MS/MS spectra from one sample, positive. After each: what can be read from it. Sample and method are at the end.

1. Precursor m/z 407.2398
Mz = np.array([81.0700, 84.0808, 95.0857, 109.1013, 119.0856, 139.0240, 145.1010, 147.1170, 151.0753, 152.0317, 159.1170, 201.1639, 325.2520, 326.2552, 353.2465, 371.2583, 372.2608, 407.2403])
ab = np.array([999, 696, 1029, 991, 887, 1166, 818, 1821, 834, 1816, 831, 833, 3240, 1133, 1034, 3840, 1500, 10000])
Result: Fragments with one fitting formula: 159.1170 C12H15+, 147.1170 C11H15+, 145.1010 C11H13+, 119.0856 C9H11+, 109.1013 C8H13+, 95.0857 C7H11+, 84.0808 C5H10N+, 81.0700 C6H9+. Often a marker: 84.0808 (lysine or pipecolate immonium); isomers are possible. RT 329 s.

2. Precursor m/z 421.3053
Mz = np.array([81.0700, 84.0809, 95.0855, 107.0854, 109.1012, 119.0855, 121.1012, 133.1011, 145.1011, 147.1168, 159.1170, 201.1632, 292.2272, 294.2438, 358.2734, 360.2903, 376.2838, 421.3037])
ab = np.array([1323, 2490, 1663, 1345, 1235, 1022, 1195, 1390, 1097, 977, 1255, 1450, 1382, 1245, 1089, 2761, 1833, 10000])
ion = ["C6H9+", "C5H10N+", "C7H11+", "C8H11+", "C8H13+", "C9H11+", "C9H13+", "C10H13+", "C11H13+", "C11H15+", "C12H15+", "C15H21+", "C18H30NO2+", "C18H32NO2+", "C23H36NO2+", "C23H38NO2+", "C23H38NO3+", "precursor"]
Result: Ion formula probably C24H41N2O4+. Confidence 0.78. RT 250 s.

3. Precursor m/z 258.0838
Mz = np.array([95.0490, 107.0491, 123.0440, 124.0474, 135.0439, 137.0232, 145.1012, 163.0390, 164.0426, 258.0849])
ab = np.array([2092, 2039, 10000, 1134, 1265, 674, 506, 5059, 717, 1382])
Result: Fragments with one fitting formula: 123.0440 C7H7O2+, 107.0491 C7H7O+, 95.0490 C6H7O+. RT 220 s.

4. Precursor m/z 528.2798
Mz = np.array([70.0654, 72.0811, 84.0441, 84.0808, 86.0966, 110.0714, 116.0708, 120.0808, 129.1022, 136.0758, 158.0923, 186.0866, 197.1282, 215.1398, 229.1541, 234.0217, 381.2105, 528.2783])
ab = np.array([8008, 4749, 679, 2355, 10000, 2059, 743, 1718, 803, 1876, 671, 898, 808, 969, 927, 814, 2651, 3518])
ion = ["C4H8N+", "C4H10N+", "C4H6NO+", "C5H10N+", "C5H12N+", "C5H8N3+", "C5H10NO2+", "C8H10N+", "C6H13N2O+", "C8H10NO+", "C6H12N3O2+", "C7H12N3O3+", "C10H17N2O2+", "", "C11H21N2O3+", "", "C16H30N4NaO5+", "precursor"]
Result: C25H39N5NaO6+; most likely C25H39N5O6 as [M+Na]+. No structure assigned. Class: Polypeptides. Confidence 0.83. RT 177 s.

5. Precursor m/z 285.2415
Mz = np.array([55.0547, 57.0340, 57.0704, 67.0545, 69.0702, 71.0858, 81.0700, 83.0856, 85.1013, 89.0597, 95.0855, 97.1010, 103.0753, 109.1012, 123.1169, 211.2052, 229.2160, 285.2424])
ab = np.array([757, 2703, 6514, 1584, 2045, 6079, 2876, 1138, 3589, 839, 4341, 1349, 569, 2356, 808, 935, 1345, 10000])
ion = ["C4H7+", "C3H5O+", "C4H9+", "C5H7+", "C5H9+", "C5H11+", "C6H9+", "C6H11+", "C6H13+", "", "C7H11+", "C7H13+", "C5H11O2+", "C8H13+", "C9H15+", "C14H27O+", "C14H29O2+", "precursor"]
Result: Ion formula probably C17H33O3+. This scan alone may not settle the call. Confidence 0.85. RT 328 s.

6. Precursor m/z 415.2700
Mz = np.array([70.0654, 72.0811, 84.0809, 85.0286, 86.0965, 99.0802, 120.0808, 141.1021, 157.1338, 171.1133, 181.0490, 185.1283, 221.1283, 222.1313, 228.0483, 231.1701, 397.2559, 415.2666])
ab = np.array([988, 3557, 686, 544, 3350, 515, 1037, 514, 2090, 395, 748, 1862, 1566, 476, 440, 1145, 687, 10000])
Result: Candidate ion formulas, none certain: C23H35N4O3+ 0.66. Top candidate: [M+H]+ of C23H34N4O3. Under C23H35N4O3+: assigned ions: 231.1701 C11H23N2O3+, 221.1283 C12H17N2O2+, 185.1283 C9H17N2O2+, 171.1133 C8H15N2O2+, 157.1338 C8H17N2O+, 141.1021 C7H13N2O+, 120.0808 C8H10N+, 99.0802 C6H11O+, 86.0965 C5H12N+, 85.0286 C4H5O2+, 84.0809 C5H10N+, 72.0811 C4H10N+, 70.0654 C4H8N+. RT 187 s.

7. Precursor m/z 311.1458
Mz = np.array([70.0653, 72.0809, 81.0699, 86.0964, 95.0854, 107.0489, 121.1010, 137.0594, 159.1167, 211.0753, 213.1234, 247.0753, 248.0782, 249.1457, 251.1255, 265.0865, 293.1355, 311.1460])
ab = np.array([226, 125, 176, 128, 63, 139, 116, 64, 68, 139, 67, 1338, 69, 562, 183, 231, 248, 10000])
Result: Neutral losses: H2O to 293.1355, C2H4O2 to 251.1255. Fragments with one fitting formula: 159.1167 C12H15+, 121.1010 C9H13+, 107.0489 C7H7O+, 86.0964 C5H12N+, 81.0699 C6H9+, 72.0809 C4H10N+, 70.0653 C4H8N+. Often a marker: 70.0653 (proline immonium); isomers are possible. RT 193 s.

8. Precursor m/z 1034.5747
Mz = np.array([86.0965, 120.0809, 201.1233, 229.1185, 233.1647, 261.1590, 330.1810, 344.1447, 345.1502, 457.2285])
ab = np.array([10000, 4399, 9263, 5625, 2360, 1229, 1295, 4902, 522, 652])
ion = ["C5H12N+", "C8H10N+", "C9H17N2O3+", "C10H17N2O4+", "C14H21N2O+", "C15H21N2O2+", "C18H24N3O3+", "", "", ""]
Result: Ion formula probably C49H80N9O15+. Confidence 0.59. RT 269 s.

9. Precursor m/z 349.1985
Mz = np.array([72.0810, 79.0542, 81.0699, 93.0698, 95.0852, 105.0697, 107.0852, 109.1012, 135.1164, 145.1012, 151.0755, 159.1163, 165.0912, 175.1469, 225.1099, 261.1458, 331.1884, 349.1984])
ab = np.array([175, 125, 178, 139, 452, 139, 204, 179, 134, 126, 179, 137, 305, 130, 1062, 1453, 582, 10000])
ion = ["", "C6H7+", "C6H9+", "C7H9+", "C7H11+", "C8H9+", "C8H11+", "C8H13+", "C10H15+", "C11H13+", "C9H11O2+", "C12H15+", "C10H13O2+", "", "C10H18NaO4+", "C14H22NaO3+", "C18H28NaO4+", "precursor"]
Result: C18H30NaO5+; most likely C18H30O5 as [M+Na]+. No structure assigned. This scan alone may not settle the call. Confidence 0.88. RT 273 s.

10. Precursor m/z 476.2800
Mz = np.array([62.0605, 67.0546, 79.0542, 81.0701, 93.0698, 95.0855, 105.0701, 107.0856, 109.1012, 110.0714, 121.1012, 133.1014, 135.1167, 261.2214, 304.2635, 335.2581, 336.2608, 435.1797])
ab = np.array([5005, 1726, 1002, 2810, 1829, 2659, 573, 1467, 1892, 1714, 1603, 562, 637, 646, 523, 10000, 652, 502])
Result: Fragments with one fitting formula: 135.1167 C10H15+, 133.1014 C10H13+, 121.1012 C9H13+, 110.0714 C5H8N3+, 109.1012 C8H13+, 107.0856 C8H11+, 105.0701 C8H9+, 95.0855 C7H11+, 93.0698 C7H9+, 81.0701 C6H9+, 79.0542 C6H7+, 67.0546 C5H7+, 62.0605 C2H8NO+. Often a marker: 110.0714 (histidine immonium); isomers are possible. Candidate ion formulas, none certain: C30H38NO4+ 0.30. RT 341 s.

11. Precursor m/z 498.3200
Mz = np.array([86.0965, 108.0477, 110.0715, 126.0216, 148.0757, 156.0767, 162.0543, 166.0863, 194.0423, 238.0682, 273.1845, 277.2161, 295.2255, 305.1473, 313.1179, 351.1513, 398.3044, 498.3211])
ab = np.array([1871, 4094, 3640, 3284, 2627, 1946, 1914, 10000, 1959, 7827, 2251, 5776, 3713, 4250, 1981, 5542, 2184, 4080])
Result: Fragments with one fitting formula: 156.0767 C6H10N3O2+, 110.0715 C5H8N3+, 86.0965 C5H12N+. Often a marker: 110.0715 (histidine immonium), 86.0965 (leucine or isoleucine immonium); isomers are possible. RT 236 s.

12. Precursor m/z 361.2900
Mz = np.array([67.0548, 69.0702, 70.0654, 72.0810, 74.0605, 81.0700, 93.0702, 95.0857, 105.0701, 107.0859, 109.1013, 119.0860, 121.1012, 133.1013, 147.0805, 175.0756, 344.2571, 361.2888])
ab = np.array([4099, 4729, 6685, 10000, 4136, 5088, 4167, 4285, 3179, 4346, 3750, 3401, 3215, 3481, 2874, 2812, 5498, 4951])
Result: Fragments with one fitting formula: 133.1013 C10H13+, 121.1012 C9H13+, 119.0860 C9H11+, 109.1013 C8H13+, 107.0859 C8H11+, 105.0701 C8H9+, 95.0857 C7H11+, 93.0702 C7H9+, 81.0700 C6H9+, 74.0605 C3H8NO+, 72.0810 C4H10N+, 70.0654 C4H8N+, 69.0702 C5H9+, 67.0548 C5H7+. Often a marker: 70.0654 (proline immonium); isomers are possible. RT 270 s.

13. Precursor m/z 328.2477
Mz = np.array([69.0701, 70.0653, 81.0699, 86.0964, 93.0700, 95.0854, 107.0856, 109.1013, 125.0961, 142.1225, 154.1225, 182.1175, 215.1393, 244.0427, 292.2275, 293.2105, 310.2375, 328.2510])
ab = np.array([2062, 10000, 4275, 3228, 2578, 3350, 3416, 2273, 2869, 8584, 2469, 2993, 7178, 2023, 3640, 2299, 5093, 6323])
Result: Neutral losses: H2O to 310.2375, H2O + NH3 to 293.2105, 2 H2O to 292.2275. Fragments with one fitting formula: 154.1225 C9H16NO+, 142.1225 C8H16NO+, 125.0961 C8H13O+, 109.1013 C8H13+, 107.0856 C8H11+, 95.0854 C7H11+, 93.0700 C7H9+, 86.0964 C5H12N+, 81.0699 C6H9+, 70.0653 C4H8N+, 69.0701 C5H9+. Often a marker: 86.0964 (leucine or isoleucine immonium), 70.0653 (proline immonium); isomers are possible. RT 220 s.

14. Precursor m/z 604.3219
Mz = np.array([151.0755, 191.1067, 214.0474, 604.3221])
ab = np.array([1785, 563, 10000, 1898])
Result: Fragments with one fitting formula: 151.0755 C9H11O2+. Candidate ion formulas, none certain: C31H46N3O9+ 0.16. RT 338 s.

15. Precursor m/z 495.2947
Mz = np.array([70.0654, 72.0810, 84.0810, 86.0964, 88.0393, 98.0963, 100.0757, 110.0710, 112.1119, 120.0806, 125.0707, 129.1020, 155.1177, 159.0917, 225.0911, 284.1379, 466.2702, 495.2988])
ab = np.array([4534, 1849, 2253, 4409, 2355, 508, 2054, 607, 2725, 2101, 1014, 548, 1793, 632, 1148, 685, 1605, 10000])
ion = ["C4H8N+", "C4H10N+", "C5H10N+", "C5H12N+", "C3H6NO2+", "C6H12N+", "C5H10NO+", "C5H8N3+", "C7H14N+", "C8H10N+", "C6H9N2O+", "C6H13N2O+", "C8H15N2O+", "C10H11N2+", "C15H13O2+", "", "C27H36N3O4+", "precursor"]
Result: C28H39N4O4+; most likely C28H38N4O4 as [M+H]+. No structure assigned. Confidence 0.77. RT 195 s.
Ranked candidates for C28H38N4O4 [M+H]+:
  O=C1CC2NCCCNCCCCN(CCCN1)C(=O)CCc1ccc(O)c(c1)Oc1ccc2cc1 (in silico) (0.17)
  not listed (0.83)

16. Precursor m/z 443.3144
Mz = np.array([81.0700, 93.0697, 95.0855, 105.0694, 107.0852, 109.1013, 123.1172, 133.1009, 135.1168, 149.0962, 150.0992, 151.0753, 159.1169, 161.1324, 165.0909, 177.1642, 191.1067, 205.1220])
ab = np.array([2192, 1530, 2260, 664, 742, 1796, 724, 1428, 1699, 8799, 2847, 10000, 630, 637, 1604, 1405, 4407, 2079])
ion = ["C6H9+", "C7H9+", "C7H11+", "C8H9+", "C8H11+", "C8H13+", "C9H15+", "C10H13+", "C10H15+", "C10H13O+", "", "C9H11O2+", "C12H15+", "C12H17+", "C10H13O2+", "C13H21+", "C12H15O2+", "C13H17O2+"]
Result: C28H43O4+; most likely C28H42O4 as [M+H]+. No structure assigned. Class: Prenol lipids. Confidence 0.71. RT 377 s.

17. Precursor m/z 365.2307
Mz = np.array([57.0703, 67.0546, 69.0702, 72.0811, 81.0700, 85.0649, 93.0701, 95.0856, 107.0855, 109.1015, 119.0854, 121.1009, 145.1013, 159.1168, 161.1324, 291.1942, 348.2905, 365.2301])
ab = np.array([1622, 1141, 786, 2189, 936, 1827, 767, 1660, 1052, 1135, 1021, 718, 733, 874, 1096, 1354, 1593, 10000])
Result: Fragments with one fitting formula: 161.1324 C12H17+, 159.1168 C12H15+, 145.1013 C11H13+, 121.1009 C9H13+, 119.0854 C9H11+, 109.1015 C8H13+, 107.0855 C8H11+, 95.0856 C7H11+, 93.0701 C7H9+, 85.0649 C5H9O+, 81.0700 C6H9+, 72.0811 C4H10N+, 69.0702 C5H9+, 67.0546 C5H7+, 57.0703 C4H9+. RT 315 s.

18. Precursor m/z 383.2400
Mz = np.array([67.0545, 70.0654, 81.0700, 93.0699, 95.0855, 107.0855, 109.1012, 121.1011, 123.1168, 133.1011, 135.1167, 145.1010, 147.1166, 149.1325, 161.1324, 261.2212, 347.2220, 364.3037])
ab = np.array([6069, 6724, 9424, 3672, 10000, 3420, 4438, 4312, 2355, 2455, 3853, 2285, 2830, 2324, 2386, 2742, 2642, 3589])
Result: Fragments with one fitting formula: 161.1324 C12H17+, 149.1325 C11H17+, 147.1166 C11H15+, 145.1010 C11H13+, 135.1167 C10H15+, 133.1011 C10H13+, 123.1168 C9H15+, 121.1011 C9H13+, 109.1012 C8H13+, 107.0855 C8H11+, 95.0855 C7H11+, 93.0699 C7H9+, 81.0700 C6H9+, 70.0654 C4H8N+, 67.0545 C5H7+. Often a marker: 70.0654 (proline immonium); isomers are possible. RT 271 s.

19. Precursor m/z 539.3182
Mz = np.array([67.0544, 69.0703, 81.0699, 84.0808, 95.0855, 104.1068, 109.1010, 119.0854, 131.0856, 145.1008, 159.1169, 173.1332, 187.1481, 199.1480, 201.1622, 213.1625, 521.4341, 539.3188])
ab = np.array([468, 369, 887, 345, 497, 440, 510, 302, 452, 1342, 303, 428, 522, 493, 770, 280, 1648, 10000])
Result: Fragments with one fitting formula: 173.1332 C13H17+, 159.1169 C12H15+, 145.1008 C11H13+, 131.0856 C10H11+, 119.0854 C9H11+, 109.1010 C8H13+, 104.1068 C5H14NO+, 95.0855 C7H11+, 84.0808 C5H10N+, 81.0699 C6H9+, 69.0703 C5H9+, 67.0544 C5H7+. Often a marker: 104.1068 (choline), 84.0808 (lysine or pipecolate immonium); isomers are possible. RT 381 s.

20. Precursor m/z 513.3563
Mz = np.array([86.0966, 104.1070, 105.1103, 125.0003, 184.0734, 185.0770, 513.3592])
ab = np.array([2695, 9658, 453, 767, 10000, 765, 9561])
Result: Fragments with one fitting formula: 104.1070 C5H14NO+, 86.0966 C5H12N+. Often a marker: 104.1070 (choline); isomers are possible. RT 305 s.

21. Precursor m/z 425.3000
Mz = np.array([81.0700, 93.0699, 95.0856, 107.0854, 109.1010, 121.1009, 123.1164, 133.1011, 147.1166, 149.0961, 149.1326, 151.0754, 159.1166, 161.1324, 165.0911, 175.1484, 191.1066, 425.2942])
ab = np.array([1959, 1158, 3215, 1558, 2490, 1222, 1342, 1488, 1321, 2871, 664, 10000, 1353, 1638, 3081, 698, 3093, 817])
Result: Fragments with one fitting formula: 161.1324 C12H17+, 159.1166 C12H15+, 149.1326 C11H17+, 149.0961 C10H13O+, 147.1166 C11H15+, 133.1011 C10H13+, 123.1164 C9H15+, 121.1009 C9H13+, 109.1010 C8H13+, 107.0854 C8H11+, 95.0856 C7H11+, 93.0699 C7H9+, 81.0700 C6H9+. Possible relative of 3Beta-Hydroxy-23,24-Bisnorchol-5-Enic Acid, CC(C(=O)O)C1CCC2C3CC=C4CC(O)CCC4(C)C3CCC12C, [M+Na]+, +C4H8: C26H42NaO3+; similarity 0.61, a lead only. RT 377 s.

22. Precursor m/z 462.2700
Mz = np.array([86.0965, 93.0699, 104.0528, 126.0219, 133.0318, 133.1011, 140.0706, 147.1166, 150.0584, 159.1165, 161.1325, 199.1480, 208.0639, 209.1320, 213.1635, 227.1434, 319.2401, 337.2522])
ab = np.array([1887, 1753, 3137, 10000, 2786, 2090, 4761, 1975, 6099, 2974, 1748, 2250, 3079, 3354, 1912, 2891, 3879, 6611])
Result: Fragments with one fitting formula: 161.1325 C12H17+, 159.1165 C12H15+, 147.1166 C11H15+, 140.0706 C7H10NO2+, 133.1011 C10H13+, 93.0699 C7H9+, 86.0965 C5H12N+. Often a marker: 86.0965 (leucine or isoleucine immonium); isomers are possible. RT 223 s.

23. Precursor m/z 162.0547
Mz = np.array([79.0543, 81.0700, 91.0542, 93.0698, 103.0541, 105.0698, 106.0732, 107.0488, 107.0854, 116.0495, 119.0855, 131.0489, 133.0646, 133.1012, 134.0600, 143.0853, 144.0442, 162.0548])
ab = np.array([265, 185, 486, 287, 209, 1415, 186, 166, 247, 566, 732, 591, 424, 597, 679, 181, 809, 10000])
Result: C9H8NO2+; most likely C9H7NO2 as [M+H]+. No structure assigned. RT 241 s.

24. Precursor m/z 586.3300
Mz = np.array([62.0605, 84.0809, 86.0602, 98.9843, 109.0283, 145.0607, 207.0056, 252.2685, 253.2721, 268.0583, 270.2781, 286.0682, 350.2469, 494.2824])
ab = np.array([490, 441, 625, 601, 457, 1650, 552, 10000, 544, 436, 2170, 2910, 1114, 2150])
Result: Fragments with one fitting formula: 145.0607 C5H9N2O3+, 86.0602 C4H8NO+. RT 354 s.

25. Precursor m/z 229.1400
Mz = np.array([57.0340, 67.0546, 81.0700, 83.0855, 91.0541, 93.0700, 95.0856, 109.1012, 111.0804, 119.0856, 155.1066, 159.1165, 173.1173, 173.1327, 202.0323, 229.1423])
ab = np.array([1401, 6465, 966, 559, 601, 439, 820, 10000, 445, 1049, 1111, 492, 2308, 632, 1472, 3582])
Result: No confident match or formula. RT 315 s.

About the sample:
Organism or sample type: Homo sapiens
Instrument: Q Exactive
Preparation in this study: Fecal samples resuspended in 5 or 50 percent ACN or MeOH; Q Exactive LC-MS/MS.
Run details: material: feces; extract: 50% acetonitrile
Data set: Fecal characterization test dataset
Accession: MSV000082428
